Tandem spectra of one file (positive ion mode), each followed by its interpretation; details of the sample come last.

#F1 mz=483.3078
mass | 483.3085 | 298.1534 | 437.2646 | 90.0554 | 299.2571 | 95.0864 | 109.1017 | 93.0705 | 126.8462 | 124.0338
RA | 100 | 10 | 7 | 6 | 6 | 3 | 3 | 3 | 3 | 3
Fragments with one fitting formula: 109.1017 C8H13+, 93.0705 C7H9+, 90.0554 C3H8NO2+. Observed at 5.7 min.

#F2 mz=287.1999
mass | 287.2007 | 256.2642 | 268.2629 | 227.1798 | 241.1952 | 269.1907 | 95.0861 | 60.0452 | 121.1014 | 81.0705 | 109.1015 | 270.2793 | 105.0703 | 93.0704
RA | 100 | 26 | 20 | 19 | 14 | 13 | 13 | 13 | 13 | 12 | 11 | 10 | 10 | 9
Ion formula probably C19H27O2+. Estimated probability 0.50. Observed at 5.8 min.
Peaks: 81.0705 C6H9+; 93.0704 C7H9+; 95.0861 C7H11+; 105.0703 C8H9+; 109.1015 C8H13+; 121.1014 C9H13+; 227.1798 C17H23+; 241.1952 C18H25+; 269.1907 C19H25O+; 287.2007 C19H27O2+ (precursor)

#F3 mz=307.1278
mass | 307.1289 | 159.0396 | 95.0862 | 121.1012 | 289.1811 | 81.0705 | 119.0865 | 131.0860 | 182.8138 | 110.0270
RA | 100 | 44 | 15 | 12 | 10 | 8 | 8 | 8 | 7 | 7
Fragments with one fitting formula: 131.0860 C10H11+, 121.1012 C9H13+, 95.0862 C7H11+, 81.0705 C6H9+. Observed at 5.9 min.

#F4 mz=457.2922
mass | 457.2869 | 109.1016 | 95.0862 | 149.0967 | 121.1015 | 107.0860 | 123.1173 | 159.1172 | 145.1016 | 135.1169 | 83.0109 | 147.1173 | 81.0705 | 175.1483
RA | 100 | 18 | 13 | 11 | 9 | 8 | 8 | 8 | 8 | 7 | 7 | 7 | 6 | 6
Fragments with one fitting formula: 159.1172 C12H15+, 149.0967 C10H13O+, 147.1173 C11H15+, 145.1016 C11H13+, 135.1169 C10H15+, 123.1173 C9H15+, 121.1015 C9H13+, 109.1016 C8H13+, 107.0860 C8H11+, 95.0862 C7H11+, 81.0705 C6H9+. Ranked ion formulas (unconfirmed): C26H42NaO5+, score 0.11. Observed at 5.9 min.

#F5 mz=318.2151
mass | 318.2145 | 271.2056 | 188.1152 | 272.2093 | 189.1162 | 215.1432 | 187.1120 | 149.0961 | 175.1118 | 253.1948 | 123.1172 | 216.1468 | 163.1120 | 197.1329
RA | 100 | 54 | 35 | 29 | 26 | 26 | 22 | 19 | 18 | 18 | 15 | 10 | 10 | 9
Fragments with one fitting formula: 163.1120 C11H15O+, 149.0961 C10H13O+, 123.1172 C9H15+. Observed at 6.1 min.

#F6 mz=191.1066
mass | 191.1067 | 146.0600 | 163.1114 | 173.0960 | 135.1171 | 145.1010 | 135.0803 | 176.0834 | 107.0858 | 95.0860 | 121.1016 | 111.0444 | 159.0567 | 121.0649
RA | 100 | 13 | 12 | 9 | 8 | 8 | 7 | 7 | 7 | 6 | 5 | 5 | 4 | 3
Composition C12H15O2+; not identified further. Estimated probability 1.00. Observed at 5.9 min.
Peaks: 95.0860 C7H11+; 107.0858 C8H11+; 111.0444 C6H7O2+; 121.0649 C8H9O+; 121.1016 C9H13+; 135.0803 C9H11O+; 135.1171 C10H15+; 145.1010 C11H13+; 163.1114 C11H15O+; 173.0960 C12H13O+; 176.0834 C11H12O2+•; 191.1067 C12H15O2+ (precursor)

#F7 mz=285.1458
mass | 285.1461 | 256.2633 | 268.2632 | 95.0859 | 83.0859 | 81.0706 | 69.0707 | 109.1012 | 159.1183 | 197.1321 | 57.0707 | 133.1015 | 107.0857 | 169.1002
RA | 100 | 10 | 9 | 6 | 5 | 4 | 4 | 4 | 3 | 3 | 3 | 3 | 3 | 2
Ion formula probably C16H22NaO3+. This scan alone may not settle the call. Estimated probability 0.84. Observed at 5.8 min.
Peaks: 57.0707 C4H9+; 69.0707 C5H9+; 81.0706 C6H9+; 83.0859 C6H11+; 95.0859 C7H11+; 107.0857 C8H11+; 109.1012 C8H13+; 133.1015 C10H13+; 197.1321 C15H17+; 285.1461 C16H22NaO3+ (precursor)
Chance of each structure for C16H22O3 [M+Na]+: fencibutirol, CCC(C(=O)O)C1(O)CCC(c2ccccc2)CC1 0.17; none of these 0.83

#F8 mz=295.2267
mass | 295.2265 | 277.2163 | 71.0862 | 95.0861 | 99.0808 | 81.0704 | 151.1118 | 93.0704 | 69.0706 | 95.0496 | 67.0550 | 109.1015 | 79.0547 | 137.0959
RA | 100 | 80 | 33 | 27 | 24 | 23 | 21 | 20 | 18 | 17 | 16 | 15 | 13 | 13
C18H31O3+; most likely C18H30O3 as [M+H]+. No structure assigned. Class: Fatty Acyls. Estimated probability 0.96. Observed at 5.9 min.
Peaks: 67.0550 C5H7+; 69.0706 C5H9+; 71.0862 C5H11+; 79.0547 C6H7+; 81.0704 C6H9+; 93.0704 C7H9+; 95.0496 C6H7O+; 95.0861 C7H11+; 99.0808 C6H11O+; 109.1015 C8H13+; 137.0959 C9H13O+; 151.1118 C10H15O+; 277.2163 C18H29O2+; 295.2265 C18H31O3+ (precursor)

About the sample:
Sample origin: Rattus norvegicus
Mass spectrometer: Q Exactive
Strain: Sprague Dawley
Latitude and longitude as deposited: 42.06 N, 87.67 W
Material: feces
Time: time point 2
Extract: methanol-water methanol-water (1:1)
Treatment: control diet
Method: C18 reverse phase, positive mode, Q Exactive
Title: ONR Primary - Stool and Plasma
MassIVE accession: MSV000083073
